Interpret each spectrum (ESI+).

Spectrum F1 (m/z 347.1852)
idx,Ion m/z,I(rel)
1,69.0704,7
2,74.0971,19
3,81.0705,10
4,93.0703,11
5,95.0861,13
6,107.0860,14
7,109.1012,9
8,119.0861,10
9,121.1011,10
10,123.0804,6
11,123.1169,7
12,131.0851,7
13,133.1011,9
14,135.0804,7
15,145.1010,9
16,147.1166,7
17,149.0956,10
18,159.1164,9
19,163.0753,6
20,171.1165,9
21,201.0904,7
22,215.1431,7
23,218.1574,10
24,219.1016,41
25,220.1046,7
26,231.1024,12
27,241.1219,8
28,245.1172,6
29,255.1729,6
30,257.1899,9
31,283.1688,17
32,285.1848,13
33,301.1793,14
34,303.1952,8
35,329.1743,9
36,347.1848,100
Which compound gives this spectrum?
C20H27O5+; most likely C20H26O5 as [M+H]+. No structure assigned. RT = 507 s.
Peaks: 69.0704 C5H9+; 81.0705 C6H9+; 93.0703 C7H9+; 95.0861 C7H11+; 107.0860 C8H11+; 109.1012 C8H13+; 119.0861 C9H11+; 123.0804 C8H11O+; 123.1169 C9H15+; 135.0804 C9H11O+; 163.0753 C10H11O2+ loss of C10H16O3; 171.1165 C13H15+ loss of C7H12O5; 201.0904 C13H13O2+ loss of C7H14O3; 215.1431 C15H19O+ loss of C5H8O4; 219.1016 C13H15O3+ loss of C7H12O2; 231.1024 C14H15O3+ loss of C6H12O2; 241.1219 C16H17O2+ loss of C4H10O3; 245.1172 C15H17O3+ loss of C5H10O2; 257.1899 C18H25O+ loss of C2H2O4; 283.1688 C19H23O2+ loss of CH2O2 + H2O; 285.1848 C19H25O2+ loss of CH2O3; 303.1952 C19H27O3+ loss of CO2; 329.1743 C20H25O4+ loss of H2O; 347.1848 C20H27O5+ (precursor)

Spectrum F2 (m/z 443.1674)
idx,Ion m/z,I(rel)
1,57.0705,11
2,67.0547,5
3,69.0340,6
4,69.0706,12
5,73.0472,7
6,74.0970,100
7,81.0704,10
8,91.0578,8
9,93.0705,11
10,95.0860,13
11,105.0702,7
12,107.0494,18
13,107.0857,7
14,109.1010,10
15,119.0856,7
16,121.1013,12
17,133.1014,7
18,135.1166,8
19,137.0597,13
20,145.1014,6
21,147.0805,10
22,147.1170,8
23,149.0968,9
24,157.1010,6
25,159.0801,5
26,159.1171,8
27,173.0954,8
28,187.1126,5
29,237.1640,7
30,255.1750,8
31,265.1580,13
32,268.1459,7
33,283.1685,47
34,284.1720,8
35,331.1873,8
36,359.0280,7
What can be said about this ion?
Best ion formula, uncertain: C22H28NaO8+. RT = 502 s

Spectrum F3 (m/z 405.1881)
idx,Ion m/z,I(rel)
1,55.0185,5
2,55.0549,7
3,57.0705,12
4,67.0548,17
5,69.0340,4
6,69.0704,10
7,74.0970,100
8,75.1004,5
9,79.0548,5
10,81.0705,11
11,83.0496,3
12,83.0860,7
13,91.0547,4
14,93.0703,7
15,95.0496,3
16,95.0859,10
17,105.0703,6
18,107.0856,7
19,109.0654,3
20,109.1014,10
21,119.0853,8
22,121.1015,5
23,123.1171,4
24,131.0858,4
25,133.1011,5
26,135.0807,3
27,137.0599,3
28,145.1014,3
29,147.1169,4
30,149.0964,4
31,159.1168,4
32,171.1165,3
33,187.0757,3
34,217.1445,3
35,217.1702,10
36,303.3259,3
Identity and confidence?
Best ion formula, uncertain: C20H30NaO7+. The call may need more than this one scan. Much of the strong signal is not assigned to this ion. RT = 501 s

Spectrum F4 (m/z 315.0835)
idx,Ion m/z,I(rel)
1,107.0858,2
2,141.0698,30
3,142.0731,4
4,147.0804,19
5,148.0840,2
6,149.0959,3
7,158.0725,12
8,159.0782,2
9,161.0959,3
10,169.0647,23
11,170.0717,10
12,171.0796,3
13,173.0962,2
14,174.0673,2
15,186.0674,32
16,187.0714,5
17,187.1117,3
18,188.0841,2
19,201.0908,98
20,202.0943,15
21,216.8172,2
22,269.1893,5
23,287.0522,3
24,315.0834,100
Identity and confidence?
Fragments with one fitting formula: 141.0698 C11H9+. Candidate ion formulas, none certain: C15H16NaO6+ (68% of fragment height). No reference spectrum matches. RT = 505 s

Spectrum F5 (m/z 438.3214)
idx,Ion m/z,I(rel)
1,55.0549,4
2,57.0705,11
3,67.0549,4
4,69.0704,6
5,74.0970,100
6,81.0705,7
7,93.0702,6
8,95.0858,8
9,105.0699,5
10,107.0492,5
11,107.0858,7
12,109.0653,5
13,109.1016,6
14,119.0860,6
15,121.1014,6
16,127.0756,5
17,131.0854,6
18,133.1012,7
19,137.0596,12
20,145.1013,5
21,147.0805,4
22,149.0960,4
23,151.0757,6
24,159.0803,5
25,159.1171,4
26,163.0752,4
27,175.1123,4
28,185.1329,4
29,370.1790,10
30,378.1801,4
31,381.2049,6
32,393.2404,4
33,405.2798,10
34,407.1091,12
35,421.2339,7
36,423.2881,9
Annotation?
Best ion formula, uncertain: C25H44NO5+. RT = 509 s.
Peaks: 55.0549 C4H7+; 57.0705 C4H9+; 67.0549 C5H7+; 69.0704 C5H9+; 74.0970 C4H12N+; 81.0705 C6H9+; 93.0702 C7H9+; 95.0858 C7H11+; 105.0699 C8H9+; 107.0492 C7H7O+; 107.0858 C8H11+; 109.0653 C7H9O+; 109.1016 C8H13+; 119.0860 C9H11+; 127.0756 C7H11O2+; 137.0596 C8H9O2+; 151.0757 C9H11O2+; 159.0803 C11H11O+

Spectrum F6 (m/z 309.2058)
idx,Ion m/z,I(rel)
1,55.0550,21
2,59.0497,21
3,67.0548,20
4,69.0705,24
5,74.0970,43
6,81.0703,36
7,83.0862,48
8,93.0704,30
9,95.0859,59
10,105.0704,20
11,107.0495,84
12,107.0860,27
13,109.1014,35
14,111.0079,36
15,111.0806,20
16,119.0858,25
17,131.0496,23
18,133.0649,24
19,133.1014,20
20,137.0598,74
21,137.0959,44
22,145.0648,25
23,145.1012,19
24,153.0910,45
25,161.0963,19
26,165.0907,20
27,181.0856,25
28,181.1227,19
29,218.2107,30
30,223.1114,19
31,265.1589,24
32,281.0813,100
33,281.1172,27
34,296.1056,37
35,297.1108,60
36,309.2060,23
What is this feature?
The ion is C18H29O4+. RT = 501 s.
Peaks: 55.0550 C4H7+; 59.0497 C3H7O+; 67.0548 C5H7+; 69.0705 C5H9+; 81.0703 C6H9+; 83.0862 C6H11+; 93.0704 C7H9+; 95.0859 C7H11+; 105.0704 C8H9+; 107.0495 C7H7O+; 107.0860 C8H11+; 109.1014 C8H13+; 111.0079 C5H3O3+ loss of C13H26O; 111.0806 C7H11O+ loss of C11H18O3; 119.0858 C9H11+ loss of C9H18O4; 131.0496 C9H7O+ loss of C9H22O3; 133.0649 C9H9O+ loss of C9H20O3; 137.0598 C8H9O2+ loss of C10H20O2; 137.0959 C9H13O+ loss of C9H16O3; 145.0648 C10H9O+ loss of C8H20O3; 153.0910 C9H13O2+ loss of C9H16O2; 161.0963 C11H13O+ loss of C7H16O3; 165.0907 C10H13O2+ loss of C8H16O2; 181.0856 C10H13O3+ loss of C8H16O; 181.1227 C11H17O2+ loss of C7H12O2; 309.2060 C18H29O4+ (precursor)

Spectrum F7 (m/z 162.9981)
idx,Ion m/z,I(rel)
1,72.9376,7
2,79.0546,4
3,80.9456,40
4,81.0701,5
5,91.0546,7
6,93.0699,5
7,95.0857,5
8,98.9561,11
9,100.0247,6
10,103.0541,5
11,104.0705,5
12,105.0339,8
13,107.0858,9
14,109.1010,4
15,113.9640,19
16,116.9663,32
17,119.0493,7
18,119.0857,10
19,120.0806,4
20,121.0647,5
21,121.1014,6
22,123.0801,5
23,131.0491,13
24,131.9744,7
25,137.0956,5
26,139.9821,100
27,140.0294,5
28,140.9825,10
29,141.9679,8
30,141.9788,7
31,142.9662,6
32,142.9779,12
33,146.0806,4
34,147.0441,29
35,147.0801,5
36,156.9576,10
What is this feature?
Reads as inorganic or metal-containing ion. A better scan would help confirm this. RT = 501 s

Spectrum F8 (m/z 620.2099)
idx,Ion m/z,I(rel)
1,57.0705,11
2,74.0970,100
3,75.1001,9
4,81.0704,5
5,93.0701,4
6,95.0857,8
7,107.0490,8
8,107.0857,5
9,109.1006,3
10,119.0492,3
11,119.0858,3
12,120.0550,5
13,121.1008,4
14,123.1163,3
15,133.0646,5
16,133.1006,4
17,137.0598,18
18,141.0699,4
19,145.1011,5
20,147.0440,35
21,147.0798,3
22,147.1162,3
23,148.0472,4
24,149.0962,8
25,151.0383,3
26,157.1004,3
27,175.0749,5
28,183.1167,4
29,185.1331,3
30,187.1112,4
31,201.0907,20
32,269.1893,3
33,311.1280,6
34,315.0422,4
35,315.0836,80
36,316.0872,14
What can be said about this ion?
Fragments with one fitting formula: 107.0490 C7H7O+, 95.0857 C7H11+, 74.0970 C4H12N+. Candidate ion formulas, none certain: C26H39NO14P+ (85% of fragment height); C31H35NNaO11+ (88% of fragment height). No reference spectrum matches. RT = 505 s

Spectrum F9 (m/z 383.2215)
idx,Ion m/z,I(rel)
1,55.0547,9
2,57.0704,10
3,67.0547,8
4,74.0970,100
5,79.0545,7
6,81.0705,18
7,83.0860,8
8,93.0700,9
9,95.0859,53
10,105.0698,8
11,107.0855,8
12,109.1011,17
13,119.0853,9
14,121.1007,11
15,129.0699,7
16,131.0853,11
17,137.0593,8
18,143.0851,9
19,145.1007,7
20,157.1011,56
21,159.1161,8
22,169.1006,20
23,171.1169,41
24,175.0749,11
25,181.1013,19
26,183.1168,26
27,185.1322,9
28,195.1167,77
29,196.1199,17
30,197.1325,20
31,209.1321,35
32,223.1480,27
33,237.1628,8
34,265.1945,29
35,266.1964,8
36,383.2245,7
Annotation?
The ion is C24H31O4+. RT = 505 s.
Peaks: 55.0547 C4H7+; 57.0704 C4H9+; 67.0547 C5H7+; 79.0545 C6H7+; 81.0705 C6H9+; 83.0860 C6H11+; 93.0700 C7H9+; 95.0859 C7H11+; 105.0698 C8H9+; 107.0855 C8H11+; 109.1011 C8H13+; 119.0853 C9H11+; 129.0699 C10H9+; 137.0593 C8H9O2+; 143.0851 C11H11+; 157.1011 C12H13+; 169.1006 C13H13+; 171.1169 C13H15+; 175.0749 C11H11O2+; 181.1013 C14H13+; 183.1168 C14H15+; 185.1322 C14H17+ loss of C10H14O4; 195.1167 C15H15+ loss of C9H16O4; 197.1325 C15H17+ loss of C9H14O4; 209.1321 C16H17+ loss of C8H14O4; 223.1480 C17H19+ loss of C7H12O4; 383.2245 C24H31O4+ (precursor)

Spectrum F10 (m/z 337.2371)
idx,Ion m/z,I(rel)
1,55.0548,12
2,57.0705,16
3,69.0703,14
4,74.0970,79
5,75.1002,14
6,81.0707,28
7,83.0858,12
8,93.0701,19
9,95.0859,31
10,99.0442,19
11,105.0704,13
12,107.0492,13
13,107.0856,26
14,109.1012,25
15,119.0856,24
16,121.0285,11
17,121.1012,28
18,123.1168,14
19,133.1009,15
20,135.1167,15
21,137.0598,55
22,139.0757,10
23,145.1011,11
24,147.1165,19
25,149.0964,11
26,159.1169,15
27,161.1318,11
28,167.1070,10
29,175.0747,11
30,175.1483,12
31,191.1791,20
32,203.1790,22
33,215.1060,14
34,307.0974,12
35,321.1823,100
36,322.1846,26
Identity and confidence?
C20H33O4+; most likely C20H32O4 as [M+H]+. No structure assigned. RT = 509 s.
Peaks: 55.0548 C4H7+; 57.0705 C4H9+; 69.0703 C5H9+; 81.0707 C6H9+; 83.0858 C6H11+; 93.0701 C7H9+; 95.0859 C7H11+; 99.0442 C5H7O2+; 105.0704 C8H9+; 107.0492 C7H7O+; 107.0856 C8H11+; 109.1012 C8H13+; 119.0856 C9H11+; 121.0285 C7H5O2+; 123.1168 C9H15+; 135.1167 C10H15+; 137.0598 C8H9O2+; 139.0757 C8H11O2+ loss of C12H22O2; 161.1318 C12H17+ loss of C8H16O4; 167.1070 C10H15O2+ loss of C10H18O2; 175.0747 C11H11O2+ loss of C9H22O2; 175.1483 C13H19+ loss of C7H14O4; 191.1791 C14H23+ loss of C6H10O4; 203.1790 C15H23+ loss of C5H10O4

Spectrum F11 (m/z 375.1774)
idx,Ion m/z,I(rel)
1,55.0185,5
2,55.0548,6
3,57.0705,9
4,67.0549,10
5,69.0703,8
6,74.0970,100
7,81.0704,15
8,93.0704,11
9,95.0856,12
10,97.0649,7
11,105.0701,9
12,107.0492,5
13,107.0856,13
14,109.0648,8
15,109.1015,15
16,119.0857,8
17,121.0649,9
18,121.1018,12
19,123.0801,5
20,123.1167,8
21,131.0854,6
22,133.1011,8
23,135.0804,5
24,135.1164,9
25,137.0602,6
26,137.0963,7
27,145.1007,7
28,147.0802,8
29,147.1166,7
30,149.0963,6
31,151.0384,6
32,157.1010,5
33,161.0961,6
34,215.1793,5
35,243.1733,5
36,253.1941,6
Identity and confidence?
Best ion formula, uncertain: C19H28NaO6+. This ion alone may not settle the call. Much of the strong signal is not assigned to this ion. RT = 506 s

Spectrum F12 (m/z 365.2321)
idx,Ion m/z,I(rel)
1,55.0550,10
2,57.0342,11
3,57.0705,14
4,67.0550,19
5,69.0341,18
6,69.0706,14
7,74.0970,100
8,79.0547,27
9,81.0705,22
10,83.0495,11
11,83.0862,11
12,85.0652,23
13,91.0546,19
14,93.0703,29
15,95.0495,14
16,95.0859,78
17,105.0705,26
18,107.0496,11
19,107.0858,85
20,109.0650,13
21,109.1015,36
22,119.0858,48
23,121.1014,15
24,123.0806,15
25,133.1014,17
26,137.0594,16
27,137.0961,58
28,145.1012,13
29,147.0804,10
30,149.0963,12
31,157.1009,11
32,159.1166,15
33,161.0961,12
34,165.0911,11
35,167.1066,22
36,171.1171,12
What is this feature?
C21H33O5+; most likely C21H32O5 as [M+H]+. No structure assigned. RT = 507 s.
Candidates for C21H32O5 [M+H]+, with the chance of each: 31% Pteridic acid A, CCC1C=CC2(OC1C)OC(C(C)C=CC=CC(=O)O)C(C)C(O)C2C; 6% COC(=O)C1(C)CCCC2(C)C3CC4OOC3(C=C4C(C)(C)O)CCC12; 4% Mycinamicin IV aglycone, CCC1OC(=O)C=CC(C)C(O)C(C)CC(C)C(=O)C=CC=CC1CO; 59% none of these
Peaks: 55.0550 C4H7+; 57.0342 C3H5O+; 57.0705 C4H9+; 67.0550 C5H7+; 69.0341 C4H5O+; 69.0706 C5H9+; 79.0547 C6H7+; 81.0705 C6H9+; 83.0495 C5H7O+; 83.0862 C6H11+; 85.0652 C5H9O+; 91.0546 C7H7+; 93.0703 C7H9+; 95.0495 C6H7O+; 95.0859 C7H11+; 105.0705 C8H9+; 107.0496 C7H7O+; 107.0858 C8H11+; 109.0650 C7H9O+; 109.1015 C8H13+; 119.0858 C9H11+; 123.0806 C8H11O+; 137.0594 C8H9O2+; 137.0961 C9H13O+; 157.1009 C12H13+; 161.0961 C11H13O+; 165.0911 C10H13O2+; 167.1066 C10H15O2+ loss of C11H18O3; 171.1171 C13H15+ loss of C8H18O5

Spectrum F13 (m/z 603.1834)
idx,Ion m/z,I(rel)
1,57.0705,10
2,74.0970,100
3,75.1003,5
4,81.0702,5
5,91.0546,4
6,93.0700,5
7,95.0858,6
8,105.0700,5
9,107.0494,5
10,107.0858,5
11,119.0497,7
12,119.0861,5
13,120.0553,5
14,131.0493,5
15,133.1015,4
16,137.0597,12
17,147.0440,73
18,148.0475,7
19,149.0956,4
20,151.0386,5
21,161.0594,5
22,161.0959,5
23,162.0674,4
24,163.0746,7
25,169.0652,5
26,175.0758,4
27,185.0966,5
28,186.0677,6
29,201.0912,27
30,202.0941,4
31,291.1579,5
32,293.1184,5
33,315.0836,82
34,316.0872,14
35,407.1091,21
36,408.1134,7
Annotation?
Fragments with one fitting formula: 161.0959 C11H13O+, 107.0494 C7H7O+, 95.0858 C7H11+, 93.0700 C7H9+, 81.0702 C6H9+, 74.0970 C4H12N+. No confident formula. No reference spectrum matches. RT = 505 s

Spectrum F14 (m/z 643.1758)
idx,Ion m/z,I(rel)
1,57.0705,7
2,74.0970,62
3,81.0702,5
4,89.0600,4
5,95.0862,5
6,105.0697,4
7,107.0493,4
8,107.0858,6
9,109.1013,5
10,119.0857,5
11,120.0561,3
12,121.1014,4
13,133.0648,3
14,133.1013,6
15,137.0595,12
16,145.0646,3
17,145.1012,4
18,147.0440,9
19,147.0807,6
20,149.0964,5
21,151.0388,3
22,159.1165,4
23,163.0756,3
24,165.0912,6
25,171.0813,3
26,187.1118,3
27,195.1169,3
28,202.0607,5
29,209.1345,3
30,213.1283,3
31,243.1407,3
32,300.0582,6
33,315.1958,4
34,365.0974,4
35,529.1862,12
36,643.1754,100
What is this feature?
Fragments with one fitting formula: 165.0912 C10H13O2+, 145.0646 C10H9O+, 119.0857 C9H11+, 109.1013 C8H13+, 107.0858 C8H11+, 107.0493 C7H7O+, 105.0697 C8H9+, 89.0600 C4H9O2+, 81.0702 C6H9+, 74.0970 C4H12N+. No confident formula. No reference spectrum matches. RT = 506 s

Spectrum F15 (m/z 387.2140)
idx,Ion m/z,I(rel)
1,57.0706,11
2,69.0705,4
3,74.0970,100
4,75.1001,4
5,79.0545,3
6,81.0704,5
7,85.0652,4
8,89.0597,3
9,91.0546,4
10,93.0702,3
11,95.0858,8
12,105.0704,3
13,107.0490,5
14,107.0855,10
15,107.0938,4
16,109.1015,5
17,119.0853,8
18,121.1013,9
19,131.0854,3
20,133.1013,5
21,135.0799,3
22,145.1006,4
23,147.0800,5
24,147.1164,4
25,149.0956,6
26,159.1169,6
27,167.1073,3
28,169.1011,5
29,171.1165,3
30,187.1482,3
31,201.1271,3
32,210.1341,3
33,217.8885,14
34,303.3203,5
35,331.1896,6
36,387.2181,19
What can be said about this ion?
C21H32NaO5+; most likely C21H32O5 as [M+Na]+. No structure assigned. Much of the strong signal is not assigned to this ion. RT = 509 s

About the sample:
Source given for the study: environmental samples
MS platform: Q Exactive HF
Study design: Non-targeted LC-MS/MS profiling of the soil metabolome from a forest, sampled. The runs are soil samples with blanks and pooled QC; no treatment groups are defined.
Preparation in this study: Soil extracts analysed by LC-MS/MS on a Q Exactive HF in positive mode.
Run details: method: positive mode LC-MS/MS, Q Exactive HF; material: forest soil; setting: forest
Project: Tuebingen Forest Soil Meta-Metabolome
